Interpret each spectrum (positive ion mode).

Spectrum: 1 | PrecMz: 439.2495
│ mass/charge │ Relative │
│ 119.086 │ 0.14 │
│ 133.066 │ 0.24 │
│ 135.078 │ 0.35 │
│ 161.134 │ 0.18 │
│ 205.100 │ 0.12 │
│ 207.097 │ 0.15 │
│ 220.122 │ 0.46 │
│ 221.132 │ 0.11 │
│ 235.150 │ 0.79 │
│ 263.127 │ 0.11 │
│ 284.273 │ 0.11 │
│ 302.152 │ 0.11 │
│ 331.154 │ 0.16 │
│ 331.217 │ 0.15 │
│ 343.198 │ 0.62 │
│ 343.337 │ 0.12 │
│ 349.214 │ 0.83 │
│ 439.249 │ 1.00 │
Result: By mass alone: 119.086 C9H11+. RT 111 s.

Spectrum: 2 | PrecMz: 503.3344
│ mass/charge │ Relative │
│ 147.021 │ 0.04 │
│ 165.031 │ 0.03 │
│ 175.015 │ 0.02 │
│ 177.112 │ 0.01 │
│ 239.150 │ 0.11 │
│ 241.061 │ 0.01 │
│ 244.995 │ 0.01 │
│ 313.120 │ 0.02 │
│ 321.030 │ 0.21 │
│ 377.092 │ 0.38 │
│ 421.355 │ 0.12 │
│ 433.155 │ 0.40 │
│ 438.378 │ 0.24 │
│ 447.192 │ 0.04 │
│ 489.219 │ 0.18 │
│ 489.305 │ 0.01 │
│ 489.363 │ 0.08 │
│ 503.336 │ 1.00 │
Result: The ion is C28H48NaO6+. Much of the strong signal is not assigned to this ion. RT 125 s.

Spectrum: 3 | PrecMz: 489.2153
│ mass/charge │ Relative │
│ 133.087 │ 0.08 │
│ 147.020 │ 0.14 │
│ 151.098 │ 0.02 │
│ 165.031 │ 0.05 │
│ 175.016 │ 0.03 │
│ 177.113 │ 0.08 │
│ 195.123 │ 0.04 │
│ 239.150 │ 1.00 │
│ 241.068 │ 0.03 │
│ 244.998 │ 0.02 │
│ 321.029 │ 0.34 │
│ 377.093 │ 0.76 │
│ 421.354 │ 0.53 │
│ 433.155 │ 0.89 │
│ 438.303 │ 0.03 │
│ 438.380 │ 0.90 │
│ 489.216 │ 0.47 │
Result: Best ion formula, uncertain: C23H39O7P2+. Another ion of the same compound would help confirm this. RT 124 s.

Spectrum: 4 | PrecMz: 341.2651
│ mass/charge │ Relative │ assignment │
│ 133.085 │ 0.02 │  │
│ 151.096 │ 1.00 │ C6H15O4+ │
│ 299.185 │ 0.04 │  │
│ 310.235 │ 0.03 │  │
│ 319.286 │ 0.30 │  │
│ 327.015 │ 0.02 │  │
│ 327.081 │ 0.08 │  │
│ 327.186 │ 0.03 │  │
│ 327.234 │ 0.04 │  │
│ 336.122 │ 0.05 │  │
│ 336.235 │ 0.04 │  │
│ 336.315 │ 0.23 │  │
│ 341.265 │ 0.88 │ precursor │
Result: [M+Na]+ of C18H38O4; a weak lead is Triethylene Glycol Monododecyl Ether, CCCCCCCCCCCCOCCOCCOCCO or something close to it. Another ion of the same compound would help confirm this. Estimated probability 0.58. RT 108 s.

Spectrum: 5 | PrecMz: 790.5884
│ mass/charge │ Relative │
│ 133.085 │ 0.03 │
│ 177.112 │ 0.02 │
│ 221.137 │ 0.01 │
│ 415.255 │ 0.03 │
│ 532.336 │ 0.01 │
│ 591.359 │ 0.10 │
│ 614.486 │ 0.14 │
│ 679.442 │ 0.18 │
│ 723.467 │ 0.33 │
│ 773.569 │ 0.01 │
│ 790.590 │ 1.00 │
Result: Best ion formula, uncertain: C39H84NO14+. This spectrum alone may not be enough to confirm it. RT 107 s.

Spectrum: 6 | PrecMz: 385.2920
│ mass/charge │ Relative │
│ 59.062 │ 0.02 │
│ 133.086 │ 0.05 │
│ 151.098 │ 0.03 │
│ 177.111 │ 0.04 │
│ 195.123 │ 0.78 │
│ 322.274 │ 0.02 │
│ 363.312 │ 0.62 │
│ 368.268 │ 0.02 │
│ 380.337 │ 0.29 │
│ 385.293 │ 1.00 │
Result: [M+Na]+ of C20H42O5; probably 3,6,9,12-Tetraoxatetracosan-1-ol, CCCCCCCCCCCCOCCOCCOCCOCCO or a near isomer. RT 106 s.

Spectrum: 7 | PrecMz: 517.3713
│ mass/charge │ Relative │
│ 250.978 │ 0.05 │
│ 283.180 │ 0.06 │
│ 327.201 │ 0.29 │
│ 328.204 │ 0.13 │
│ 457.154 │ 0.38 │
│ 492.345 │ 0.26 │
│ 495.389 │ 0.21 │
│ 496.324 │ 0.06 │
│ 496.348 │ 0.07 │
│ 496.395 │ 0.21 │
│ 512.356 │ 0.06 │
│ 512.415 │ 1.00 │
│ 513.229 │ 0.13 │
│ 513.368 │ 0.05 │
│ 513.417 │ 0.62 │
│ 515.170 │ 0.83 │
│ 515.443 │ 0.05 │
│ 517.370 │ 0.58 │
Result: The ion is C26H54NaO8+. Another ion of the same compound would help confirm this. Much of the strong signal is not assigned to this ion. RT 104 s.

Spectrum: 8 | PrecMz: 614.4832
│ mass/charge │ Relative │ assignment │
│ 89.060 │ 0.02 │ C4H9O2+ │
│ 133.086 │ 0.08 │ C6H13O3+ │
│ 177.112 │ 0.05 │ C8H17O4+ │
│ 221.137 │ 0.02 │  │
│ 265.164 │ 0.01 │  │
│ 327.200 │ 0.01 │  │
│ 327.290 │ 0.02 │ C20H39O3+ │
│ 371.229 │ 0.01 │ C16H35O9+ │
│ 385.293 │ 0.01 │  │
│ 402.361 │ 0.01 │  │
│ 415.254 │ 0.30 │ C18H39O10+ │
│ 457.151 │ 0.02 │  │
│ 473.266 │ 0.05 │  │
│ 480.337 │ 0.01 │  │
│ 499.198 │ 0.05 │  │
│ 532.339 │ 0.14 │  │
│ 597.458 │ 0.04 │ C31H65O10+ (NH3 lost) │
│ 614.484 │ 1.00 │ precursor │
Result: Likely formula C31H64O10 ([M+NH4]+, ion C31H68NO10+). Estimated probability 0.83. RT 107 s.
Structure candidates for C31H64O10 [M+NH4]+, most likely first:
  CCCCCCCCCCCCCOCCOCCOCCOCCOCCOCCOCCOCCOCCO, p=0.17
  CC(C)CCCCCCCCCCOCCOCCOCCOCCOCCOCCOCCOCCOCCO, p=0.07
  CCCCCCCCCCCC(C)OCCOCCOCCOCCOCCOCCOCCOCCOCCO (in silico), p=0.06
  other, p=0.70

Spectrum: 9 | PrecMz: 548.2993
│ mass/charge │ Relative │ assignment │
│ 119.086 │ 0.39 │ C9H11+ │
│ 133.065 │ 0.15 │ C9H9O+ │
│ 135.080 │ 0.02 │  │
│ 235.148 │ 0.05 │ C18H19+ │
│ 243.102 │ 0.03 │  │
│ 263.128 │ 0.22 │ C15H19O4+ │
│ 307.118 │ 0.09 │ C16H19O6+ │
│ 397.202 │ 0.23 │ C24H29O5+ │
│ 411.182 │ 0.13 │ C24H27O6+ │
│ 529.583 │ 0.02 │  │
│ 531.275 │ 1.00 │ C33H39O6+ (NH3 lost) │
│ 548.300 │ 0.29 │ precursor │
Result: Likely formula C33H38O6 ([M+NH4]+, ion C33H42NO6+). Estimated probability 0.90. RT 125 s.

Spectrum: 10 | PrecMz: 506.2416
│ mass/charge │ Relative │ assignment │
│ 147.020 │ 0.06 │ C5H8O3P+ │
│ 223.051 │ 0.02 │  │
│ 271.206 │ 0.02 │  │
│ 279.115 │ 0.04 │  │
│ 321.029 │ 0.28 │ C11H15O7P2+ │
│ 335.179 │ 0.09 │  │
│ 377.092 │ 0.81 │ C15H23O7P2+ │
│ 433.155 │ 1.00 │ C19H31O7P2+ (C4H11N lost) │
│ 438.381 │ 0.03 │  │
│ 489.218 │ 0.88 │ C23H39O7P2+ (NH3 lost) │
│ 503.258 │ 0.02 │  │
│ 503.337 │ 0.29 │  │
│ 506.244 │ 0.22 │ precursor │
Result: Likely formula C23H38O7P2 ([M+NH4]+, ion C23H42NO7P2+). Estimated probability 0.81. RT 125 s.
Structure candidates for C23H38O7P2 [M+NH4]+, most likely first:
  CC(C)(C)c1cc(C(C)(C)C)c(OP2OCC3(CO2)COP(=O)(O)OC3)c(C(C)(C)C)c1 (in silico), p=0.18
  other, p=0.82

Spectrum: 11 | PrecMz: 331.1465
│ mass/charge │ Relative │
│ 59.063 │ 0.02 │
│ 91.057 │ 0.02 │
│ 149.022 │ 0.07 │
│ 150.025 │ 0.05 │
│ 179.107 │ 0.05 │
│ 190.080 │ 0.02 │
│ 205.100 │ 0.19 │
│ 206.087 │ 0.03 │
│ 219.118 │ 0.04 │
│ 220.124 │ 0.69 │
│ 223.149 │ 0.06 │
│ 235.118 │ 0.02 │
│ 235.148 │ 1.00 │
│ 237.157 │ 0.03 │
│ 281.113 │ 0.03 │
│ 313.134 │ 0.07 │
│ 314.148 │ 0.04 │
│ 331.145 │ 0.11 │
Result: Formula candidates: C18H23N2O2S+ 0.11. RT 110 s.

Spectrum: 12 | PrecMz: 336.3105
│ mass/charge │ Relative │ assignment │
│ 89.060 │ 0.14 │  │
│ 133.086 │ 0.07 │  │
│ 151.096 │ 1.00 │ C6H15O4+ │
│ 319.285 │ 0.18 │ C18H39O4+ (NH3 lost) │
│ 327.080 │ 0.07 │  │
│ 327.228 │ 0.06 │  │
│ 336.314 │ 0.11 │ precursor │
Result: [M+NH4]+ of C18H38O4; a weak lead is Triethylene Glycol Monododecyl Ether, CCCCCCCCCCCCOCCOCCOCCO or something close to it. Likely class: Organooxygen compounds. Estimated probability 0.69. RT 108 s.
Structure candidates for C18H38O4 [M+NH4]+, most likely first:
  Triethylene Glycol Monododecyl Ether, CCCCCCCCCCCCOCCOCCOCCO, p=0.69
  2-[2-[2-(10-methylundecoxy)ethoxy]ethoxy]ethanol, CC(C)CCCCCCCCCOCCOCCOCCO, p=0.06
  2-[2-[2-(3-methylundecoxy)ethoxy]ethoxy]ethanol, CCCCCCCCC(C)CCOCCOCCOCCO, p=0.05
  2-[2-[2-(9-methylundecoxy)ethoxy]ethoxy]ethanol, CCC(C)CCCCCCCCOCCOCCOCCO, p=0.04
  2-[2-[2-(5-methylundecoxy)ethoxy]ethoxy]ethanol, CCCCCCC(C)CCCCOCCOCCOCCO, p=0.03
  other, p=0.13

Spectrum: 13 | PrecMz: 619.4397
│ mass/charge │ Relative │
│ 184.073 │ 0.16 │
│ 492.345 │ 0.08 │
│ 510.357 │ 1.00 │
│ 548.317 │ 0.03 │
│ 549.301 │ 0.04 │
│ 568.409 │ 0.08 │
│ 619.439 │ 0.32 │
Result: Best ion formula, uncertain: C31H64NaO10+. Another ion of the same compound would help confirm this. Much of the strong signal is not assigned to this ion. RT 112 s.

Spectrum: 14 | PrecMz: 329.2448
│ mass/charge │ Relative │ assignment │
│ 98.987 │ 0.02 │  │
│ 135.117 │ 0.07 │ C10H15+ │
│ 149.132 │ 0.05 │ C11H17+ │
│ 191.179 │ 1.00 │ C14H23+ │
│ 271.245 │ 0.04 │  │
│ 289.252 │ 0.24 │ C20H33O+ (HNaO lost) │
│ 329.244 │ 0.88 │ precursor │
Result: Best ion formula, uncertain: C20H34NaO2+. Estimated probability 0.57. RT 124 s.

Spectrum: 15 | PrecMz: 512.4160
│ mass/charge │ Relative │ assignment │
│ 89.060 │ 0.05 │ C4H9O2+ │
│ 133.085 │ 0.14 │ C6H13O3+ │
│ 177.111 │ 0.06 │  │
│ 184.072 │ 0.12 │ C9H12O4+• │
│ 185.075 │ 0.03 │  │
│ 186.078 │ 0.02 │  │
│ 221.137 │ 0.02 │ C10H21O5+ │
│ 239.149 │ 0.02 │  │
│ 283.175 │ 0.02 │  │
│ 327.201 │ 0.36 │ C14H31O8+ │
│ 433.271 │ 0.03 │  │
│ 435.169 │ 0.03 │  │
│ 478.333 │ 0.02 │  │
│ 491.314 │ 0.02 │  │
│ 492.346 │ 0.48 │  │
│ 495.387 │ 0.19 │ C26H55O8+ (NH3 lost) │
│ 496.339 │ 0.24 │  │
│ 512.414 │ 1.00 │ precursor │
Result: Likely formula C26H54O8 ([M+NH4]+, ion C26H58NO8+). Likely class: Organooxygen compounds. Estimated probability 0.93. RT 104 s.
Structure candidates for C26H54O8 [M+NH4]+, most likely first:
  Dodecylheptaglycol, CCCCCCCCCCCCOCCOCCOCCOCCOCCOCCOCCO, p=0.35
  other, p=0.65

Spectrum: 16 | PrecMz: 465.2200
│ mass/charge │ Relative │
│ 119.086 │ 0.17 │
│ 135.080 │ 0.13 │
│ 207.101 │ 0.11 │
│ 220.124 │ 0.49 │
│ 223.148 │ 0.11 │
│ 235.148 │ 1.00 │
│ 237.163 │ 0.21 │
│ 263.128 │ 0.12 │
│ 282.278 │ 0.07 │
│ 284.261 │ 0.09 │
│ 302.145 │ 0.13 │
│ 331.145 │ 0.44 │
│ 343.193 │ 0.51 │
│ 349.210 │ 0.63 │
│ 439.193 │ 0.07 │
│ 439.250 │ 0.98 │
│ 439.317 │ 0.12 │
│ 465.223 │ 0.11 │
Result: By mass alone: 135.080 C9H11O+, 119.086 C9H11+. RT 111 s.

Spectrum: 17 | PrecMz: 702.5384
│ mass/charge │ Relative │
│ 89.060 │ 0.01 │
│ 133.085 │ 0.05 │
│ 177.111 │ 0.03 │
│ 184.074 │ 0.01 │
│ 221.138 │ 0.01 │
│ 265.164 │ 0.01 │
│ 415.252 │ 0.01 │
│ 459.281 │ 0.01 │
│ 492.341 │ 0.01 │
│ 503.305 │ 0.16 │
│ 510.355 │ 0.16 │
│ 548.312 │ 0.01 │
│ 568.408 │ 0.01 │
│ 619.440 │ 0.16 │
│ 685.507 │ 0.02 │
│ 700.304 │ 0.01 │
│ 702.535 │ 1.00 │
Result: Best ion formula, uncertain: C35H76NO12+. RT 112 s.

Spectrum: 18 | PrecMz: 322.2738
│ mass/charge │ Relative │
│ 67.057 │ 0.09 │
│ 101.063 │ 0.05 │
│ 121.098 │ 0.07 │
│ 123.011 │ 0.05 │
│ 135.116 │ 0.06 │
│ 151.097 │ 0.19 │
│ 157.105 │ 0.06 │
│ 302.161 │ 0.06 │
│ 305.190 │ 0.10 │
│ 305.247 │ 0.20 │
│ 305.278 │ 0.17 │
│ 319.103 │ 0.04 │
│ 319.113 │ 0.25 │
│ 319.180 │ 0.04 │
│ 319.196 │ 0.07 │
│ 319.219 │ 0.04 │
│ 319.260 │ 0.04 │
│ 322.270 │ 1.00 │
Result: Mass differences fit NH3 to 305.247. RT 105 s.

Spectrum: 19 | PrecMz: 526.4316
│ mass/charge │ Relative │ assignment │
│ 89.060 │ 0.05 │  │
│ 133.085 │ 0.14 │  │
│ 177.112 │ 0.07 │  │
│ 221.138 │ 0.02 │  │
│ 239.148 │ 0.02 │  │
│ 283.174 │ 0.02 │ C12H27O7+ │
│ 327.202 │ 0.51 │ C14H31O8+ │
│ 433.273 │ 0.02 │  │
│ 492.347 │ 0.26 │  │
│ 509.406 │ 0.10 │ C27H57O8+ (NH3 lost) │
│ 526.432 │ 1.00 │ precursor │
Result: Likely formula C27H56O8 ([M+NH4]+, ion C27H60NO8+). Estimated probability 0.89. RT 113 s.

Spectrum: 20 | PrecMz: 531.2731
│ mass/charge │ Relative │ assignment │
│ 119.086 │ 0.45 │ C9H11+ │
│ 133.065 │ 0.12 │ C9H9O+ │
│ 235.148 │ 0.03 │ C18H19+ │
│ 237.165 │ 0.01 │  │
│ 243.103 │ 0.02 │  │
│ 263.128 │ 0.05 │ C15H19O4+ │
│ 279.120 │ 0.02 │  │
│ 307.119 │ 0.05 │  │
│ 321.028 │ 0.03 │  │
│ 377.093 │ 0.09 │  │
│ 397.202 │ 0.09 │ C24H29O5+ │
│ 411.183 │ 0.08 │  │
│ 433.156 │ 0.07 │  │
│ 453.122 │ 0.02 │  │
│ 489.220 │ 0.07 │  │
│ 506.245 │ 0.01 │  │
│ 509.189 │ 0.06 │  │
│ 531.276 │ 1.00 │ precursor │
Result: Best ion formula, uncertain: C33H39O6+. Another ion of the same compound would help confirm this. Estimated probability 0.56. RT 125 s.

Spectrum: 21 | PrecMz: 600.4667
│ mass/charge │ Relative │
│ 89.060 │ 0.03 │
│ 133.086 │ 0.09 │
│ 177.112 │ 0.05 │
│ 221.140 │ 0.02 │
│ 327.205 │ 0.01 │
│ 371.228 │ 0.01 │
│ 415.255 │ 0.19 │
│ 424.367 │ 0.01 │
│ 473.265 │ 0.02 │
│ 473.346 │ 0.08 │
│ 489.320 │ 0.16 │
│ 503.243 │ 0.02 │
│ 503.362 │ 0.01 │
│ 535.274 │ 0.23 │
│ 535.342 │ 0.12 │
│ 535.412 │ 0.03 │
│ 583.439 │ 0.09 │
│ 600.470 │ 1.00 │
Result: Best ion formula, uncertain: C30H66NO10+. RT 99 s.

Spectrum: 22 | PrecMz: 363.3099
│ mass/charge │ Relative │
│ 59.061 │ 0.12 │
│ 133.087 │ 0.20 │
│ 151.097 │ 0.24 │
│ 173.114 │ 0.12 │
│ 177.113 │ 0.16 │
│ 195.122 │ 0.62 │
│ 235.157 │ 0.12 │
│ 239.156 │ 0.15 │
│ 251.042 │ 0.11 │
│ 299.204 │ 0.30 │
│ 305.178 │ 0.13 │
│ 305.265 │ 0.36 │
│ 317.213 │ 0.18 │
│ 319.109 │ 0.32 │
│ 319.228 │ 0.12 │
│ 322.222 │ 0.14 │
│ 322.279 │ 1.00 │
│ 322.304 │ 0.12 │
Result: The ion is C20H43O5+. A better scan would help confirm this. Much of the strong signal is not assigned to this ion. RT 105 s.

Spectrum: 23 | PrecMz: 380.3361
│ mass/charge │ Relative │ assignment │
│ 89.060 │ 0.13 │  │
│ 102.128 │ 0.07 │  │
│ 133.086 │ 0.21 │  │
│ 151.095 │ 0.04 │  │
│ 177.110 │ 0.06 │  │
│ 195.122 │ 1.00 │ C8H19O5+ │
│ 322.271 │ 0.04 │  │
│ 363.312 │ 0.59 │  │
│ 380.338 │ 0.30 │ precursor │
Result: [M+NH4]+ of C20H42O5; probably 3,6,9,12-Tetraoxatetracosan-1-ol, CCCCCCCCCCCCOCCOCCOCCOCCO or a near isomer. Estimated probability 0.79. RT 105 s.
Structure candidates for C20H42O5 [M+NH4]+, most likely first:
  3,6,9,12-Tetraoxatetracosan-1-ol, CCCCCCCCCCCCOCCOCCOCCOCCO, p=0.79
  2-[2-[2-[2-(3-methylundecoxy)ethoxy]ethoxy]ethoxy]ethanol, CCCCCCCCC(C)CCOCCOCCOCCOCCO, p=0.04
  other, p=0.17

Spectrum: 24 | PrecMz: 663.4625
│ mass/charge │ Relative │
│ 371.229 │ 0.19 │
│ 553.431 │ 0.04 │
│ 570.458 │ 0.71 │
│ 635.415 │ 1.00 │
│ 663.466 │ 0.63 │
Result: Best ion formula, uncertain: C33H68NaO11+. Another ion of the same compound would help confirm this. Much of the strong signal is not assigned to this ion. RT 110 s.

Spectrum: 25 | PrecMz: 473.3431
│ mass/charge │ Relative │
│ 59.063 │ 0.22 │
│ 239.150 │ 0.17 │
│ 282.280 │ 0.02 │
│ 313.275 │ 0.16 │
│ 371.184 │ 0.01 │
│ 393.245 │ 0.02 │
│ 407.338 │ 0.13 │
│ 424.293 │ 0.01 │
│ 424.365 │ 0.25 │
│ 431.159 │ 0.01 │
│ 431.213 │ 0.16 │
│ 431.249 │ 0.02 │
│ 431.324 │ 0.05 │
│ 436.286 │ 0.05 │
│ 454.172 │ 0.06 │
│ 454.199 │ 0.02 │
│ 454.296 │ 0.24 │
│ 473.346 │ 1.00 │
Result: Best ion formula, uncertain: C24H50NaO7+. Another ion of the same compound would help confirm this. RT 99 s.

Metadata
Sample origin: Mus musculus
Run details: method: QTOF positive mode; time: 1 year old; material: retinal tissue; sex: female; genotype: ABCA1/ABCG1 double knockout, macrophage specific (LysM Cre)
Dataset: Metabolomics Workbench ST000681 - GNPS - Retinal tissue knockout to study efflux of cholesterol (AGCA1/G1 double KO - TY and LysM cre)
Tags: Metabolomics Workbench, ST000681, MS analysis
